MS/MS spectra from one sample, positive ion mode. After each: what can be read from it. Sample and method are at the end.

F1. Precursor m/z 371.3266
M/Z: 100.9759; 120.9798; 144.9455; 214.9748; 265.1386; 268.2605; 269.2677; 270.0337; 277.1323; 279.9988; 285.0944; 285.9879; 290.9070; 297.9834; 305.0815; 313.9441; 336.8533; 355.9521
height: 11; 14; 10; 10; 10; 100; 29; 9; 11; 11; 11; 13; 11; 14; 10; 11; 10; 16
Best ion formula, uncertain: C21H43N2O3+. Much of the strong signal is not assigned to this ion. Retention time: 5.9 min.

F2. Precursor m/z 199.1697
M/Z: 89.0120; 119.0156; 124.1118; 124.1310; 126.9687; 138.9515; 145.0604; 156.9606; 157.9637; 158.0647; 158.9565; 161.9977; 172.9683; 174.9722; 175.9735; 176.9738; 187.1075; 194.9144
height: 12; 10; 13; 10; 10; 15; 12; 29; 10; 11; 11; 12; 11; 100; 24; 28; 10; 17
Best ion formula, uncertain: C12H23O2+. Much of the strong signal is not assigned to this ion. Retention time: 6.4 min.

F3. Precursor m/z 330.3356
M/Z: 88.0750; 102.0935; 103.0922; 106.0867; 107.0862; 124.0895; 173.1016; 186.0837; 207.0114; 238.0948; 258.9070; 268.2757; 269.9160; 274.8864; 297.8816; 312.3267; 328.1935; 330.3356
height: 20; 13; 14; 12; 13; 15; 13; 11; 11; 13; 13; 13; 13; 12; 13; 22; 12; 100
Best ion formula, uncertain: C20H44NO2+. Retention time: 6.5 min.

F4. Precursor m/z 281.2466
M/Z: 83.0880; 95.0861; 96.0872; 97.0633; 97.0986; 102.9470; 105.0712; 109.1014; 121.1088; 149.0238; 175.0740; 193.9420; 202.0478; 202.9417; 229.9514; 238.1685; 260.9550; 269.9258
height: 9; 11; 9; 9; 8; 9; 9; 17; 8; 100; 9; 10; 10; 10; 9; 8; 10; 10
Best ion formula, uncertain: C18H33O2+. This scan alone may not settle the call. Much of the strong signal is not assigned to this ion. Retention time: 7.6 min.

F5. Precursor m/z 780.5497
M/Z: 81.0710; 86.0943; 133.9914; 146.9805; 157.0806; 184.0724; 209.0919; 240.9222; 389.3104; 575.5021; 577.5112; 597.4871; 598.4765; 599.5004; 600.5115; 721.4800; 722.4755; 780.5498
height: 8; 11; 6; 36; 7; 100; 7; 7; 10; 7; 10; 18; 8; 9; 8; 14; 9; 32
Likely formula C44H80NO9P ([M+H-H2O]+, ion C44H79NO8P+). Retention time: 7.8 min.
Annotated peaks: m/z 81.0710 C6H9+; m/z 184.0724 C5H15NO4P+; m/z 209.0919 C8H18O4P+; m/z 575.5021 C37H67O4+; m/z 599.5004 C39H67O4+; m/z 721.4800 C41H70O8P+ (C3H9N lost); m/z 722.4755 C40H69NO8P+ (C4H10 lost); m/z 780.5498 C44H79NO8P+ precursor

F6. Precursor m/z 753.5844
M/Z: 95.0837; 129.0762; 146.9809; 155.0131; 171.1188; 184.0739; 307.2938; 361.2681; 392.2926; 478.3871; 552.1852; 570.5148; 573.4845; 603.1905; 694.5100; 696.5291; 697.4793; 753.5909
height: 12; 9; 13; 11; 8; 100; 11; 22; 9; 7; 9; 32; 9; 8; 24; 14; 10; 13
Neutral losses: C3H9N to 694.5100. Retention time: 7.8 min.

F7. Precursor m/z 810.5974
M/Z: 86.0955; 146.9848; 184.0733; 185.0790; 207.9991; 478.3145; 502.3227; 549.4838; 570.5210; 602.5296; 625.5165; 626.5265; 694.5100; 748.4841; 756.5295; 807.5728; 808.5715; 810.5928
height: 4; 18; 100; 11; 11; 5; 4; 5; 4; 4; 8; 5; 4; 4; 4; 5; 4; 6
Likely formula C46H84NO8P ([M+H]+, ion C46H85NO8P+). Class: Glycerophospholipids. Retention time: 8.0 min.
Annotated peaks: m/z 86.0955 C5H12N+; m/z 146.9848 C4H4O4P+; m/z 184.0733 C5H15NO4P+; m/z 207.9991 C5H7NO6P+; m/z 810.5928 C46H85NO8P+ precursor

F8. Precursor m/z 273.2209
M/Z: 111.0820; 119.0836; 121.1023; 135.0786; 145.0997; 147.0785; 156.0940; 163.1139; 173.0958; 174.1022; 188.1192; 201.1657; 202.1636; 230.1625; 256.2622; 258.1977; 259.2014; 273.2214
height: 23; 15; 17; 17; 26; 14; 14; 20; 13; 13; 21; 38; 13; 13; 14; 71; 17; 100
Best ion formula, uncertain: C19H29O+. Retention time: 8.2 min.

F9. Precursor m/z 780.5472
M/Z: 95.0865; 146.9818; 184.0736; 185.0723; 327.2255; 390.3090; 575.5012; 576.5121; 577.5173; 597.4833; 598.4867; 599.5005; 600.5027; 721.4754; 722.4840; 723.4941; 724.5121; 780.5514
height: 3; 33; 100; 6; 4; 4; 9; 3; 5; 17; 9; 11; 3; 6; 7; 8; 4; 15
Best ion formula, uncertain: C42H80NNaO8P+. Class: Glycerophospholipids. Retention time: 8.3 min.
Annotated peaks: m/z 146.9818 C2H5NaO4P+; m/z 721.4754 C39H71NaO8P+ (C3H9N lost); m/z 723.4941 C39H73NaO8P+ (C3H7N lost); m/z 780.5514 C42H80NNaO8P+ precursor

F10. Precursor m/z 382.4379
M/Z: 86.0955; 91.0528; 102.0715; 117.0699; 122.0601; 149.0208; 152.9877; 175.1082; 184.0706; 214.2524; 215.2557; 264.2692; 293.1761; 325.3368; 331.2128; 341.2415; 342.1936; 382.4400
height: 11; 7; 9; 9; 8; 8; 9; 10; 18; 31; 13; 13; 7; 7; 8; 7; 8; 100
Unknown. Retention time: 8.4 min.

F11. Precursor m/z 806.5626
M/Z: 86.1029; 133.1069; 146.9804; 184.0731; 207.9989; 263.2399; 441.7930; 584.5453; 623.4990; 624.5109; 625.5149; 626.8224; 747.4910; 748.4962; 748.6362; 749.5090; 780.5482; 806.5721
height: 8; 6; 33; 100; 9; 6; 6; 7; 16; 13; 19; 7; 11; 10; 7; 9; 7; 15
Best ion formula, uncertain: C46H81NO8P+. Class: Glycerophospholipids. Retention time: 8.4 min.
Annotated peaks: m/z 184.0731 C5H15NO4P+; m/z 207.9989 C5H7NO6P+; m/z 747.4910 C43H72O8P+ (C3H9N lost); m/z 748.4962 C42H71NO8P+ (C4H10 lost); m/z 749.5090 C43H74O8P+ (C3H7N lost); m/z 780.5482 C44H79NO8P+ (C2H2 lost); m/z 806.5721 C46H81NO8P+ precursor

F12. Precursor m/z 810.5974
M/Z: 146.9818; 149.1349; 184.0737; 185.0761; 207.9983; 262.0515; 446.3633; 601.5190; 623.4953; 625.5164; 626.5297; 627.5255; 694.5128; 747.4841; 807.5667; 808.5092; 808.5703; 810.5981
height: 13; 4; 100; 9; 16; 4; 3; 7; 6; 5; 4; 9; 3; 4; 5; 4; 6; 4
Probably PC 38:4, C46H84NO8P, as [M+H]+. Retention time: 8.5 min.
Annotated peaks: m/z 207.9983 C5H7NO6P+; m/z 601.5190 C39H69O4+; m/z 623.4953 C34H72O7P+; m/z 810.5981 C46H85NO8P+ precursor

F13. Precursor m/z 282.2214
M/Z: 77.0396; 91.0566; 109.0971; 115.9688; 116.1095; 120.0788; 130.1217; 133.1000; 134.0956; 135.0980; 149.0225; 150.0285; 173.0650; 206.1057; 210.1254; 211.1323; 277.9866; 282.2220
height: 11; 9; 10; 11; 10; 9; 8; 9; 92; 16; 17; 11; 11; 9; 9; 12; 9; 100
The ion is C20H28N+. This scan alone may not settle the call. Retention time: 8.5 min.

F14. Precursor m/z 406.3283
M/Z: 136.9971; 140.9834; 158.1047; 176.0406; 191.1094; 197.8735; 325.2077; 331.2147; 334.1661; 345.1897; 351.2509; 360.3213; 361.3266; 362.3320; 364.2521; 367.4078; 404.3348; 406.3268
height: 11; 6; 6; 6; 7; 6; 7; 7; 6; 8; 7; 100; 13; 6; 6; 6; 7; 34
Best ion formula, uncertain: C25H44NO3+. This scan alone may not settle the call. Retention time: 8.8 min.

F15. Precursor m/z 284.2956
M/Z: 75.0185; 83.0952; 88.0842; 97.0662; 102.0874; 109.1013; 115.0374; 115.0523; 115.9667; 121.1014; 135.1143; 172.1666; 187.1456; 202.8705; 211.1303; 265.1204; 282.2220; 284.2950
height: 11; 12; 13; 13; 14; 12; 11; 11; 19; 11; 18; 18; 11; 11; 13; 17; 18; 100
Best ion formula, uncertain: C18H38NO+. This scan alone may not settle the call. Much of the strong signal is not assigned to this ion. Retention time: 8.8 min.

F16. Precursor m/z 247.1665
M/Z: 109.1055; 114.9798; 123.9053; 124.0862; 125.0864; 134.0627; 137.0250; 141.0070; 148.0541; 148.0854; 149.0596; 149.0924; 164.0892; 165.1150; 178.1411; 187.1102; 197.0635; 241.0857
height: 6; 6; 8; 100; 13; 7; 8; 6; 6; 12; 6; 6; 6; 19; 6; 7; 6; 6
Best ion formula, uncertain: C12H19N6+. Retention time: 9.0 min.
Annotated peaks: m/z 124.0862 C6H10N3+; m/z 148.0854 C8H10N3+ (C4H9N3 lost)

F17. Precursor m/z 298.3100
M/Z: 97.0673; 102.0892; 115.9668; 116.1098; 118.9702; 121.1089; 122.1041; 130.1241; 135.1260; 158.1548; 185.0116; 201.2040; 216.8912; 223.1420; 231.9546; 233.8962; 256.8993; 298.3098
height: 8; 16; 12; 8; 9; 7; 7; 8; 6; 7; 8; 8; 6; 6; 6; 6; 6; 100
Best ion formula, uncertain: C19H40NO+. Retention time: 9.0 min.

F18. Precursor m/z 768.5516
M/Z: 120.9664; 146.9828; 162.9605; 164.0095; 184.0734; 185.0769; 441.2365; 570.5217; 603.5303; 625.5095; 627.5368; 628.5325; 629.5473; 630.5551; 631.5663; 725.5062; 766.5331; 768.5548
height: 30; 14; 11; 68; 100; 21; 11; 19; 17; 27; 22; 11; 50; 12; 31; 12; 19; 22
Best ion formula, uncertain: C43H79NO8P+. Retention time: 9.1 min.
Annotated peaks: m/z 146.9828 C4H4O4P+; m/z 164.0095 C4H7NO4P+; m/z 184.0734 C5H15NO4P+; m/z 441.2365 C23H38O6P+; m/z 570.5217 C38H68NO2+; m/z 627.5368 C41H71O4+; m/z 628.5325 C40H70NO4+; m/z 631.5663 C41H75O4+; m/z 725.5062 C41H74O8P+ (C2H5N lost); m/z 768.5548 C43H79NO8P+ precursor

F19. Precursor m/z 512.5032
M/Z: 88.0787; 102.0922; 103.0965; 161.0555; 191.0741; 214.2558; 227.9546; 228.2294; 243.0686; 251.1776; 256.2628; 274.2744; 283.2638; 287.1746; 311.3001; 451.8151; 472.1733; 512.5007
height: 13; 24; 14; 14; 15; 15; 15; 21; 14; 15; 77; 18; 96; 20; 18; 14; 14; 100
Best ion formula, uncertain: C32H66NO3+. Retention time: 9.2 min.

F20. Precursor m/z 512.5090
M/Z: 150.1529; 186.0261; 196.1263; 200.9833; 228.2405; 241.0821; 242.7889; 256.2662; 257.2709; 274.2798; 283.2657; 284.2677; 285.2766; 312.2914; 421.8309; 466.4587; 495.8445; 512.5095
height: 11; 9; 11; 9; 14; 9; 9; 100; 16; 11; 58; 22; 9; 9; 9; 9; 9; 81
Not annotated. Retention time: 9.2 min.

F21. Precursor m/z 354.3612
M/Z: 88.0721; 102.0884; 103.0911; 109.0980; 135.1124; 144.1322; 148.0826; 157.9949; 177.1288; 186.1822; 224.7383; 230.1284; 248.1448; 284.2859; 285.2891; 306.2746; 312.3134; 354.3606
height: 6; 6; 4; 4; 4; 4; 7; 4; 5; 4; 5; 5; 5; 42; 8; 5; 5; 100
Neutral losses: C3H6 to 312.3134. Retention time: 9.9 min.

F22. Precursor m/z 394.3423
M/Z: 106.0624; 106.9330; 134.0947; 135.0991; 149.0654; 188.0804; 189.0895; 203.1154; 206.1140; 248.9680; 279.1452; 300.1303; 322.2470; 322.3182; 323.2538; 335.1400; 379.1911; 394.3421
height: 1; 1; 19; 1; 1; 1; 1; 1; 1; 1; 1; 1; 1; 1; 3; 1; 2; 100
[M+H]+ of C28H43N; best candidate, uncertain: DODPA, CC(C)(C)CC(C)(C)c1ccc(Nc2ccc(C(C)(C)CC(C)(C)C)cc2)cc1. Class: Benzene and substituted derivatives. This scan alone may not settle the call. Retention time: 10.1 min.
Ranked candidates for C28H43N [M+H]+: 0.66 DODPA, CC(C)(C)CC(C)(C)c1ccc(Nc2ccc(C(C)(C)CC(C)(C)C)cc2)cc1; 0.11 CCCCCC(C)(C)c1ccc(Nc2ccc(C(C)(C)CCCCC)cc2)cc1; 0.04 CCC(C)(C)C(C)(C)c1ccc(Nc2ccc(C(C)(C)C(C)(C)CC)cc2)cc1; 0.19 other
Annotated peaks: m/z 134.0947 C9H12N+; m/z 394.3421 C28H44N+ precursor

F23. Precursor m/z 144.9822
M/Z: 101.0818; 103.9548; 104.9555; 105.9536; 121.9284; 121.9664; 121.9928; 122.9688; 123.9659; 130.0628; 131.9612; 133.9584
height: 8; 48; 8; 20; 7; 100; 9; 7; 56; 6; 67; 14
Reads as inorganic or metal-containing ion. Retention time: 10.4 min.

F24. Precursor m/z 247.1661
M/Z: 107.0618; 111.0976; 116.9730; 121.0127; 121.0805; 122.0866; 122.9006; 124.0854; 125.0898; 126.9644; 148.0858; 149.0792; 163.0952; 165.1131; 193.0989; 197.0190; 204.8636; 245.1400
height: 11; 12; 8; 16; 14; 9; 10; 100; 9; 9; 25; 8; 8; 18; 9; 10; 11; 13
Best ion formula, uncertain: C12H19N6+. Retention time: 10.6 min.
Annotated peaks: m/z 107.0618 C6H7N2+; m/z 124.0854 C6H10N3+; m/z 148.0858 C8H10N3+ (C4H9N3 lost); m/z 165.1131 C8H13N4+ (C4H6N2 lost)

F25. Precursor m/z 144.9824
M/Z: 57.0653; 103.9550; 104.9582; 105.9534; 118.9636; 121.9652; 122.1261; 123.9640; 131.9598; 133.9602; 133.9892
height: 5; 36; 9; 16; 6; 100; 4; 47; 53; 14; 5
Reads as inorganic or metal-containing ion. Retention time: 10.9 min.

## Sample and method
Mass spectrometer: maXis
Run type: blank
Method: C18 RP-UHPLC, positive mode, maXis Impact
Project: Breast Milk metabolomics - Solvent Screen
Keywords: Breast Milk
